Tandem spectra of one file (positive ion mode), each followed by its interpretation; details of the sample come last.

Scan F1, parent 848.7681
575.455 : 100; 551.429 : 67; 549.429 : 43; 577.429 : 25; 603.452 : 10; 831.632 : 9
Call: Composition C53H102NO6+; not identified further. This scan alone may not settle the call. Some main peaks are unassigned, so the spectrum may be mixed. Elutes at 27.7 min.

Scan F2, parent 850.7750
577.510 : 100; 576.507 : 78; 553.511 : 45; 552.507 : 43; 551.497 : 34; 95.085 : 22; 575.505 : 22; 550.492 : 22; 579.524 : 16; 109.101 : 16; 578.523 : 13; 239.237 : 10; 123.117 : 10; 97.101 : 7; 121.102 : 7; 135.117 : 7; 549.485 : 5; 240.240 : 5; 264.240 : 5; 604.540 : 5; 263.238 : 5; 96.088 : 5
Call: Composition C53H102NO6+; not identified further. What was isolated is the M+2 isotope of that ion. Elutes at 27.8 min.

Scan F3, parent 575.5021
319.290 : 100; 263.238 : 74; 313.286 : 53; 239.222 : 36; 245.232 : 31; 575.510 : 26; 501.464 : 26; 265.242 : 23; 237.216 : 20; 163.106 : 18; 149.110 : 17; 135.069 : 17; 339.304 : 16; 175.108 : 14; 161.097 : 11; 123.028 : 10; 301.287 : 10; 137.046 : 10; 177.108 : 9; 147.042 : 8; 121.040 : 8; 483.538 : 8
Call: Composition C37H67O4+; not identified further. This scan alone may not settle the call. Some main peaks are unassigned, so the spectrum may be mixed. Elutes at 27.7 min.

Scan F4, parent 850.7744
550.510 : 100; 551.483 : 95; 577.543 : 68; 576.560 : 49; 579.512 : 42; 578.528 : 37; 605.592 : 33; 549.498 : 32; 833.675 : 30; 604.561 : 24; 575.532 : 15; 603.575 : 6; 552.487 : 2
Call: Ion formula probably C53H102NO6+. What was isolated is the M+2 isotope of that ion. Elutes at 27.6 min.

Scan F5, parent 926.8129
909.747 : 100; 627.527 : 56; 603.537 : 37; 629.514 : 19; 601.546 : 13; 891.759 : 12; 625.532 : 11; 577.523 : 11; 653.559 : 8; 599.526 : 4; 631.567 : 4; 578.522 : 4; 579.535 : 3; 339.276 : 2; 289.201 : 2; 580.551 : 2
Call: Composition C59H108NO6+; not identified further. This scan alone may not settle the call. Elutes at 27.8 min.

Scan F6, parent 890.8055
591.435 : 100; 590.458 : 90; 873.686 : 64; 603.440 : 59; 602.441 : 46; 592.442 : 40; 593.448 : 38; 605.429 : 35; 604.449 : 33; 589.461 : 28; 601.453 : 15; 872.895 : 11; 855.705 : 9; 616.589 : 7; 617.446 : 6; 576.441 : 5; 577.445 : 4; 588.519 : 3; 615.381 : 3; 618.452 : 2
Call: Ion formula probably C56H106NO6+. What was isolated is the M+2 isotope of that ion. Elutes at 27.9 min.

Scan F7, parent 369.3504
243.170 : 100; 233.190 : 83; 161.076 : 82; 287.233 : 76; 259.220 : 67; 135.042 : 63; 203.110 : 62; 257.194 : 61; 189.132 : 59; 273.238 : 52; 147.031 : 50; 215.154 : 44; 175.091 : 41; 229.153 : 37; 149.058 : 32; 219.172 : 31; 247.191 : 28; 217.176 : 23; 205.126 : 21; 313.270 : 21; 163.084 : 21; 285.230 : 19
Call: Composition C27H45+; not identified further. This scan alone may not settle the call. Some main peaks are unassigned, so the spectrum may be mixed. Elutes at 27.5 min.

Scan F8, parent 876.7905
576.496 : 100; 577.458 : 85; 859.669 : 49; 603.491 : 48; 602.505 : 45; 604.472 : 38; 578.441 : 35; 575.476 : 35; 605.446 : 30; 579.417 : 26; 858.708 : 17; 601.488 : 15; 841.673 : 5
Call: Ion formula probably C55H104NO6+. What was isolated is the M+2 isotope of that ion. Elutes at 27.6 min.

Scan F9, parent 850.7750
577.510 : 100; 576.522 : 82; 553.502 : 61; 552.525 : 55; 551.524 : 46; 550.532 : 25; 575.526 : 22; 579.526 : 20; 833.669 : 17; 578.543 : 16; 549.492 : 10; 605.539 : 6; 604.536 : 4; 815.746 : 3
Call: Composition C53H102NO6+; not identified further. What was isolated is the M+2 isotope of that ion. Elutes at 27.8 min.

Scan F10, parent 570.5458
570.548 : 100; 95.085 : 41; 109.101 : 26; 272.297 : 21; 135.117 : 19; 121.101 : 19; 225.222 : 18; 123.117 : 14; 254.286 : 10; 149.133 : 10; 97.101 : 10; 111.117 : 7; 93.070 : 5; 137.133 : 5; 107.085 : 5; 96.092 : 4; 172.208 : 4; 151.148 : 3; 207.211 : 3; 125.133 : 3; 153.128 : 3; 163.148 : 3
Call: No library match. No confident formula. Fragments with one fitting formula: 163.148 C12H19+, 153.128 C10H17O+, 151.148 C11H19+, 149.133 C11H17+, 137.133 C10H17+, 135.117 C10H15+, 125.133 C9H17+, 123.117 C9H15+, 121.101 C9H13+, 111.117 C8H15+, 109.101 C8H13+, 107.085 C8H11+, 97.101 C7H13+, 95.085 C7H11+, 93.070 C7H9+. Elutes at 27.6 min.

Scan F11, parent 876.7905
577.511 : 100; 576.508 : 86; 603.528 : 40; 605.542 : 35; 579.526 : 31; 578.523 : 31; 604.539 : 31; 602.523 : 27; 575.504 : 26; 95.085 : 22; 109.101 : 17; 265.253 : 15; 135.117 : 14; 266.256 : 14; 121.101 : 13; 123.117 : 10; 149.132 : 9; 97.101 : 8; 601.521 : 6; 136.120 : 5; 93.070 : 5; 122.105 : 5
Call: Ion formula probably C55H104NO6+. What was isolated is the M+2 isotope of that ion. Elutes at 27.6 min.

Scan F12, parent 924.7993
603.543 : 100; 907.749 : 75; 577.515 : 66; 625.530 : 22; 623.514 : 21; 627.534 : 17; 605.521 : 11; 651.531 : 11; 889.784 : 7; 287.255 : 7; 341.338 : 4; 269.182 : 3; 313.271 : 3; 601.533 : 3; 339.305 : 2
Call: Composition C59H106NO6+; not identified further. Elutes at 27.7 min.

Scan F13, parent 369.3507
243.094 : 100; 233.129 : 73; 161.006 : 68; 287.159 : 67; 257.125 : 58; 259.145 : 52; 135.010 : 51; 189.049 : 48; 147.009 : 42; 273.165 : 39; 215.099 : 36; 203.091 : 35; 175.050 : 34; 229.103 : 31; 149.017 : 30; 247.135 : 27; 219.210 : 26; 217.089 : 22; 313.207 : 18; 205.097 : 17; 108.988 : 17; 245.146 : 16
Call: Composition C27H45+; not identified further. This scan alone may not settle the call. Some main peaks are unassigned, so the spectrum may be mixed. Elutes at 27.9 min.

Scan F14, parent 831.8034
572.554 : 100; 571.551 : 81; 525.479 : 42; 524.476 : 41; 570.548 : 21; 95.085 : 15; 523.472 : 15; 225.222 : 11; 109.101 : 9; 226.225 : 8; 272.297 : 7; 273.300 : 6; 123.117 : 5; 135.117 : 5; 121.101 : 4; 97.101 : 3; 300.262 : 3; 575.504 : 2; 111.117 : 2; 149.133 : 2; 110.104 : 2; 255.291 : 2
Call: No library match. No confident formula. Fragments with one fitting formula: 135.117 C10H15+, 123.117 C9H15+, 109.101 C8H13+, 95.085 C7H11+. Elutes at 27.6 min.

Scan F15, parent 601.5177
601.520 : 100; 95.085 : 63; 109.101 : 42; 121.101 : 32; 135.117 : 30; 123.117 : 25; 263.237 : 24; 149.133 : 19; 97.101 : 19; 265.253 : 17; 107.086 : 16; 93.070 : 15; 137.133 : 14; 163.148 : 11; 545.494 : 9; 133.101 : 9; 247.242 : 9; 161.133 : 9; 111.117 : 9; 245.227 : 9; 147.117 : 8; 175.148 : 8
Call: Ion formula probably C39H69O4+. (p = 0.85). Elutes at 27.7 min.
Fragment ions: 93.070 = C7H9+; 95.085 = C7H11+; 97.101 = C7H13+; 107.086 = C8H11+; 109.101 = C8H13+; 111.117 = C8H15+; 121.101 = C9H13+; 123.117 = C9H15+; 133.101 = C10H13+; 135.117 = C10H15+; 137.133 = C10H17+; 147.117 = C11H15+; 149.133 = C11H17+; 161.133 = C12H17+; 163.148 = C12H19+; 175.148 = C13H19+; 245.227 = C18H29+; 247.242 = C18H31+; 263.237 = C18H31O+; 265.253 = C18H33O+; 545.494 = C36H65O3+; 601.520 = C39H69O4+ precursor

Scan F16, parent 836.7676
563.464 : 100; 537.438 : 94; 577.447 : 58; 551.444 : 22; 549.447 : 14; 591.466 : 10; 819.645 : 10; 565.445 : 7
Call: Ion formula probably C52H102NO6+. Some main peaks are unassigned, so the spectrum may be mixed. Elutes at 27.8 min.

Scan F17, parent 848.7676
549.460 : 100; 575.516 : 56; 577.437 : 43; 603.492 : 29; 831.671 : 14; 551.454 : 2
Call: Ion formula probably C53H102NO6+. This scan alone may not settle the call. Some main peaks are unassigned, so the spectrum may be mixed. Elutes at 27.6 min.

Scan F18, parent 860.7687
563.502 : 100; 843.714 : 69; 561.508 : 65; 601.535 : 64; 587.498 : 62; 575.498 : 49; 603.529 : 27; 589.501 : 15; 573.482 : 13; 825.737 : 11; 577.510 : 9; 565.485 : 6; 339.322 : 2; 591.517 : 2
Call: Likely formula C54H98O6 ([M+NH4]+, ion C54H102NO6+). Elutes at 27.5 min.

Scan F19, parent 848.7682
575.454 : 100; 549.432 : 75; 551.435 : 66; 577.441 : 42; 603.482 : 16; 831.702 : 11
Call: Composition C53H102NO6+; not identified further. This scan alone may not settle the call. Some main peaks are unassigned, so the spectrum may be mixed. Elutes at 27.9 min.

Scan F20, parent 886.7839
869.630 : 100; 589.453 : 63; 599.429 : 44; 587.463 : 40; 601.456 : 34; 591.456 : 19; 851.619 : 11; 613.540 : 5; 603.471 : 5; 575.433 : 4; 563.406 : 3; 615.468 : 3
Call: Ion formula probably C56H104NO6+. Some main peaks are unassigned, so the spectrum may be mixed. Elutes at 27.6 min.

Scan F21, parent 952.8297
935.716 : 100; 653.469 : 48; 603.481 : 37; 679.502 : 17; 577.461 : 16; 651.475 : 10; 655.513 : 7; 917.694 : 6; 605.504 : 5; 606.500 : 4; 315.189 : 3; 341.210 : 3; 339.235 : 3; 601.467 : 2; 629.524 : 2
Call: Ion formula probably C61H110NO6+. Some main peaks are unassigned, so the spectrum may be mixed. Elutes at 27.9 min.

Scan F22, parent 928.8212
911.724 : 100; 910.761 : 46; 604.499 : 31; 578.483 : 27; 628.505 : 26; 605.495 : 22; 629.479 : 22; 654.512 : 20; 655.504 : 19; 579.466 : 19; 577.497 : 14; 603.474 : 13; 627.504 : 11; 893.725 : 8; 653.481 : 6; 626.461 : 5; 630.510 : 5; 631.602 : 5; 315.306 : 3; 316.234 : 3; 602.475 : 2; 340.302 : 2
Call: Composition C59H108NO6+; not identified further. What was isolated is the M+2 isotope of that ion. Elutes at 27.9 min.

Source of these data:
Species: Homo sapiens
Instrument: LTQ Velos ETD
Method: LC-MS/MS lipidomics positive mode
Clinical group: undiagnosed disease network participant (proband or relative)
Material: blood plasma
Dataset: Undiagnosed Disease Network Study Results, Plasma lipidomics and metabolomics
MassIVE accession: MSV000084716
